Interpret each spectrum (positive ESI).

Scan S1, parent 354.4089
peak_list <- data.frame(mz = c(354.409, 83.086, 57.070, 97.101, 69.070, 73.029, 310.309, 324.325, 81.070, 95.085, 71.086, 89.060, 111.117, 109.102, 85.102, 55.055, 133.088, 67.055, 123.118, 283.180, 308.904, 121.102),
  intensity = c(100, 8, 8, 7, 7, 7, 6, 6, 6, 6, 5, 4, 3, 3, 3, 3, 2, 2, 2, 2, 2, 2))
Unknown. Eluted at 335 s.

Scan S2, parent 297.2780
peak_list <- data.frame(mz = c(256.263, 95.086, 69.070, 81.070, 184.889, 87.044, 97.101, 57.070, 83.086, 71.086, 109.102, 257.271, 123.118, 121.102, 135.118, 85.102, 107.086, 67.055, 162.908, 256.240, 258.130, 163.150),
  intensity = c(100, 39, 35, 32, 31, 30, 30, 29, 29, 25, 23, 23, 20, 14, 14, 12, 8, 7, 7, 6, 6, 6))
Fragments: 97.101 C7H13+, 95.086 C7H11+, 87.044 C4H7O2+, 81.070 C6H9+, 69.070 C5H9+, 57.070 C4H9+. The ion is C19H37O2+. Eluted at 337 s.

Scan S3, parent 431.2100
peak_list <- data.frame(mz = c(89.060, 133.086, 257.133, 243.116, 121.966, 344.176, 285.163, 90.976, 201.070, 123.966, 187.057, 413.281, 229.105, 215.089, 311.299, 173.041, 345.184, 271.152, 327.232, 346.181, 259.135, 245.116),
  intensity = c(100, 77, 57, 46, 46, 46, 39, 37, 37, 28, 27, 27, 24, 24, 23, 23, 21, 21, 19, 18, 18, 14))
Ion formula probably C18H31N4O8+. This spectrum alone may not be enough to confirm it. Eluted at 333 s.

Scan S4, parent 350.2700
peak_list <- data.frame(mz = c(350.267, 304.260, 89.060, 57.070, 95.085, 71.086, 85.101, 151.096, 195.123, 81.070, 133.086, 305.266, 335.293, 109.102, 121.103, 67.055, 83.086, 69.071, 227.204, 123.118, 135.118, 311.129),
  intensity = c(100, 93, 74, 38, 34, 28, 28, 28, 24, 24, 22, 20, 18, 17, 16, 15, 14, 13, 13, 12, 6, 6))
No annotation. Eluted at 341 s.

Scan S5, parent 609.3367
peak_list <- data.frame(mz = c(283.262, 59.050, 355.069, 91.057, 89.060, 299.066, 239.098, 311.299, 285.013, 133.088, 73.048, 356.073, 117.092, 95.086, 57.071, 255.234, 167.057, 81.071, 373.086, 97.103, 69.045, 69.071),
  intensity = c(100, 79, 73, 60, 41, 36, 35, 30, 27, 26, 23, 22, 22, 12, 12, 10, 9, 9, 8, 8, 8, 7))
Likely siloxane background ion. Eluted at 340 s.

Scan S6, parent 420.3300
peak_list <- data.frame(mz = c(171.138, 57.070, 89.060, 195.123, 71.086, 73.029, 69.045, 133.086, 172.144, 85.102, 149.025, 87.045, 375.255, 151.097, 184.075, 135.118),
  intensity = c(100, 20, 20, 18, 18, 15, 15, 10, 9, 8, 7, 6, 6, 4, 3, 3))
Likely Triethylene glycol bis(2-ethylhexanoate), CCCCC(CC)C(=O)OCCOCCOCCOC(=O)C(CC)CCCC or a close isomer (C22H42O6, [M+NH4]+). Eluted at 337 s.
Structure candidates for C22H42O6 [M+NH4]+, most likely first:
- Triethylene glycol bis(2-ethylhexanoate), CCCCC(CC)C(=O)OCCOCCOCCOC(=O)C(CC)CCCC 0.43
- Span 40, CCCCCCCCCCCCCCCC(=O)OCC(O)C1OCC(O)C1O 0.04
- something else 0.53

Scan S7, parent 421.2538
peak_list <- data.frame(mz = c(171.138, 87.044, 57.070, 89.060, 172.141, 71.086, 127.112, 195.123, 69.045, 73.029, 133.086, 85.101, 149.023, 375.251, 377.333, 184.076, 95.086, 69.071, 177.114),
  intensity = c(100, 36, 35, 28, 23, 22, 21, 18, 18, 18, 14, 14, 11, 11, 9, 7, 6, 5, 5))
Candidate ion formulas, none certain: C19H37N2O8+ (91% of fragment height). Mass differences fit CH2O2 to 375.251. Eluted at 336 s.

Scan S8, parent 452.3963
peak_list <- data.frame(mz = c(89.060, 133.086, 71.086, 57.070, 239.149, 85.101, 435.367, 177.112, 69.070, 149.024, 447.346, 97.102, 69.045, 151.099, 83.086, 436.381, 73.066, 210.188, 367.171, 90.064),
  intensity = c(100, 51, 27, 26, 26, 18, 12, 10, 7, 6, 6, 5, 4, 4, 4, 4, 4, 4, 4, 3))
C24H54NO6+; most likely C24H50O6 as [M+NH4]+. No structure assigned. Likely class: Organooxygen compounds. A better scan would help confirm this. Eluted at 338 s.
Structure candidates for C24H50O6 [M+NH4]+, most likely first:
- CCCCCCCCCCCCCCOCCOCCOCCOCCOCCO 0.44
- something else 0.56

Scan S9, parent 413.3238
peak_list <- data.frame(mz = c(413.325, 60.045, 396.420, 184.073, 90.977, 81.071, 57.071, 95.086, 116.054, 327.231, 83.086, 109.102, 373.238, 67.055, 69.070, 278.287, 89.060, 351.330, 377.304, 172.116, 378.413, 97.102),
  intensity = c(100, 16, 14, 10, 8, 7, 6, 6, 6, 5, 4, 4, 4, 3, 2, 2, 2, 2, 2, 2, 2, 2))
Mass differences fit 2 H2O to 377.304. Eluted at 339 s.

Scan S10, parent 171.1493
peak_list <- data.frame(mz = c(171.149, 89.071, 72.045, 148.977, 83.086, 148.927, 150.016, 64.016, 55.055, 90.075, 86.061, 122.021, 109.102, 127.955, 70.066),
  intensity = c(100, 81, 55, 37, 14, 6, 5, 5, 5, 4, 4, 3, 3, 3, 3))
Assigned ions: 89.071 C3H9N2O+, 83.086 C6H11+, 72.045 C3H6NO+, 55.055 C4H7+. Tentatively 3-Cyclohexyl-1,1-dimethylurea, CN(C)C(=O)NC1CCCCC1 (C9H18N2O, [M+H]+). Eluted at 337 s.
Structure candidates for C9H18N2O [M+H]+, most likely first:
- 3-Cyclohexyl-1,1-dimethylurea, CN(C)C(=O)NC1CCCCC1 0.61
- something else 0.39

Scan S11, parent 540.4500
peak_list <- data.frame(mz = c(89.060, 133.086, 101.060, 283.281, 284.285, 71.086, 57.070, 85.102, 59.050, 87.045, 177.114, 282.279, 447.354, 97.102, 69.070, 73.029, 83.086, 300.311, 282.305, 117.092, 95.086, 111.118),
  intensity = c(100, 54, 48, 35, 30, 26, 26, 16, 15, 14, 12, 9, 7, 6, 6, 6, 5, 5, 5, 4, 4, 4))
Ion formula probably C28H62NO8+. A better scan would help confirm this. Eluted at 339 s.
Structure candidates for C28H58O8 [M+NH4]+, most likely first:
- CCCCCCCCCCCCCCOCCOCCOCCOCCOCCOCCOCCO 0.31
- something else 0.69

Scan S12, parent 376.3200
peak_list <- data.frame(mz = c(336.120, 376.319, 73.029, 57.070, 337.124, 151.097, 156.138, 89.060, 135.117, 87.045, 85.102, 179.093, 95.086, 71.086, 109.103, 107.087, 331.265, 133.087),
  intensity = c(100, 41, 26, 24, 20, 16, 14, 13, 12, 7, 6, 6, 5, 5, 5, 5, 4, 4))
Unknown. Eluted at 338 s.

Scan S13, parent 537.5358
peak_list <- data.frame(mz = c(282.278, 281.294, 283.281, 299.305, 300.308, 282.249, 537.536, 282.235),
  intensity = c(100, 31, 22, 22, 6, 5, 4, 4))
Tentatively N-[2-(hexadecanoylamino)ethyl]hexadecanamide, CCCCCCCCCCCCCCCC(=O)NCCNC(=O)CCCCCCCCCCCCCCC or a related isomer (C34H68N2O2, [M+H]+). Likely class: Fatty Acyls. Eluted at 335 s.
Structure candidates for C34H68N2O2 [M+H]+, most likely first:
- N-[2-(hexadecanoylamino)ethyl]hexadecanamide, CCCCCCCCCCCCCCCC(=O)NCCNC(=O)CCCCCCCCCCCCCCC 0.68
- something else 0.32

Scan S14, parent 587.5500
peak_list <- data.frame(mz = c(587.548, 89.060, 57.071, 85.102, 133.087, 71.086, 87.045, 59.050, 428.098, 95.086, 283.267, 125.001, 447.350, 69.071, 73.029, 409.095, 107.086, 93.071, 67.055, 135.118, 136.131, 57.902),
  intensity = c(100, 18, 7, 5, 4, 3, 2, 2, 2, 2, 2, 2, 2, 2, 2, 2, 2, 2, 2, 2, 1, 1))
Unknown. Eluted at 336 s.

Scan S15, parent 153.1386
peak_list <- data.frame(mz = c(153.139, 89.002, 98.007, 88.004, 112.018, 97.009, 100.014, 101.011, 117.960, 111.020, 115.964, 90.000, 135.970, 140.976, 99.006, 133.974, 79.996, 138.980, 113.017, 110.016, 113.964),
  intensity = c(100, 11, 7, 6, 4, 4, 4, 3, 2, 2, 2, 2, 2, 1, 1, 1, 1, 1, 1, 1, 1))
Ion formula probably C9H17N2+. This ion alone may not settle the call. Eluted at 335 s.

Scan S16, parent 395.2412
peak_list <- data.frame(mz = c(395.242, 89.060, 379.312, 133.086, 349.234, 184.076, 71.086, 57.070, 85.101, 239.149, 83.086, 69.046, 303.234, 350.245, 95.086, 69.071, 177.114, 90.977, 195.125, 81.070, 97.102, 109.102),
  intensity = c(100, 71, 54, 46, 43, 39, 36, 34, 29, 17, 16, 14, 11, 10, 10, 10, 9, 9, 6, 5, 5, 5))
Not annotated. Eluted at 336 s.

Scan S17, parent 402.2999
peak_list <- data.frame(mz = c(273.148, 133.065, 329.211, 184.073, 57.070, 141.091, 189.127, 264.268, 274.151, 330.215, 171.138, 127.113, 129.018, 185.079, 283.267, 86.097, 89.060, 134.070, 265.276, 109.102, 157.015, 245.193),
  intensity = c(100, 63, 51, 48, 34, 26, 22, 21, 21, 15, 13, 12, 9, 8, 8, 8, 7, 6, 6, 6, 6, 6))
Candidate ion formulas, none certain: C25H40NO3+ (66% of fragment height). If right, neutral C25H39NO3, [M+H]+. Eluted at 336 s.

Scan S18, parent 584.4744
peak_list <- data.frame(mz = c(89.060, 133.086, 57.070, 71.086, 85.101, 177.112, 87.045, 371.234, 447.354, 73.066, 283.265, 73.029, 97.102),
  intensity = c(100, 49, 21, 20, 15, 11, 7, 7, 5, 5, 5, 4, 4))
Main product ions: 133.086 C6H13O3+, 89.060 C4H9O2+. Tentatively CCCCCCCCCCCCCCOCCOCCOCCOCCOCCOCCOCCOCCO or a related isomer (C30H62O9, [M+NH4]+). Likely class: Organooxygen compounds. Eluted at 337 s.
Structure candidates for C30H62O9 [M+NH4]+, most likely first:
- CCCCCCCCCCCCCCOCCOCCOCCOCCOCCOCCOCCOCCO 0.60
- something else 0.40

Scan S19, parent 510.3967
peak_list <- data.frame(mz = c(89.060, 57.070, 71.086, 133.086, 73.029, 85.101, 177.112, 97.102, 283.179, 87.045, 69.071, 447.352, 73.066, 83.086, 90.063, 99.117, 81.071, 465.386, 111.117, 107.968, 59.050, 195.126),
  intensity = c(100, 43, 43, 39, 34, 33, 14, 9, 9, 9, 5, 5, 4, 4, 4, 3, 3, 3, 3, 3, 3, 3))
C26H56NO8+; most likely C26H52O8 as [M+NH4]+. No structure assigned. A better scan would help confirm this. Eluted at 340 s.
Structure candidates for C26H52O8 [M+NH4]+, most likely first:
- CCCCCCCCCCCCCC(=O)OCCOCCOCCOCCOCCOCCO 0.25
- something else 0.75

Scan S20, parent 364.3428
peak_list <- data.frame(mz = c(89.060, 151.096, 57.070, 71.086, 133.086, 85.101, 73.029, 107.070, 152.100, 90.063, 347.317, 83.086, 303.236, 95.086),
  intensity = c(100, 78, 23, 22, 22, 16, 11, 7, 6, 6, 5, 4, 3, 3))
Assigned ions: 151.096 C6H15O4+, 57.070 C4H9+. Likely 2-[2-(2-tetradecoxyethoxy)ethoxy]ethanol, CCCCCCCCCCCCCCOCCOCCOCCO or a close isomer (C20H42O4, [M+NH4]+). Likely class: Organooxygen compounds. Eluted at 338 s.
Structure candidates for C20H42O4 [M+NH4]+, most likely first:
- 2-[2-(2-tetradecoxyethoxy)ethoxy]ethanol, CCCCCCCCCCCCCCOCCOCCOCCO 0.70
- something else 0.30

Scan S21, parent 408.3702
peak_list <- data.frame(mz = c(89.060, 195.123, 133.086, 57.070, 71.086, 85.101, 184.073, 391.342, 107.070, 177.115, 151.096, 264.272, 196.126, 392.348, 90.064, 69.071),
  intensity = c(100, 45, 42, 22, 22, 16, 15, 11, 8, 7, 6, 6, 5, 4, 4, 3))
Tentatively 2-[2-[2-(2-tetradecoxyethoxy)ethoxy]ethoxy]ethanol, CCCCCCCCCCCCCCOCCOCCOCCOCCO or a related isomer (C22H46O5, [M+NH4]+). Likely class: Organooxygen compounds. A better scan would help confirm this. Eluted at 338 s.
Structure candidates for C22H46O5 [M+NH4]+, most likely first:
- 2-[2-[2-(2-tetradecoxyethoxy)ethoxy]ethoxy]ethanol, CCCCCCCCCCCCCCOCCOCCOCCOCCO 0.56
- something else 0.44

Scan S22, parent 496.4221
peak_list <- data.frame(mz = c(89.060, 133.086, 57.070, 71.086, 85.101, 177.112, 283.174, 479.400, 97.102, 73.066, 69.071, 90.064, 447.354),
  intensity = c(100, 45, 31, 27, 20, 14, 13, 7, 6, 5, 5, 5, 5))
Tentatively 3,6,9,12,15,18-Hexaoxadotriacontan-1-ol, CCCCCCCCCCCCCCOCCOCCOCCOCCOCCOCCO or a related isomer (C26H54O7, [M+NH4]+). Likely class: Organooxygen compounds. Eluted at 339 s.
Structure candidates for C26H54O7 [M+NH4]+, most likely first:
- 3,6,9,12,15,18-Hexaoxadotriacontan-1-ol, CCCCCCCCCCCCCCOCCOCCOCCOCCOCCOCCO 0.58
- something else 0.42

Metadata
Mass spectrometer: Q Exactive
Preparation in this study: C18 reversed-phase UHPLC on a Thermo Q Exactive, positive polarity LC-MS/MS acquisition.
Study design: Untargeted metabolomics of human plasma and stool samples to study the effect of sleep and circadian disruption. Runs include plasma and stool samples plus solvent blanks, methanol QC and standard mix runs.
Run type: standard
Method: C18 RP-UHPLC, positive mode, Q Exactive
Title: ONR HumanStudy
Repository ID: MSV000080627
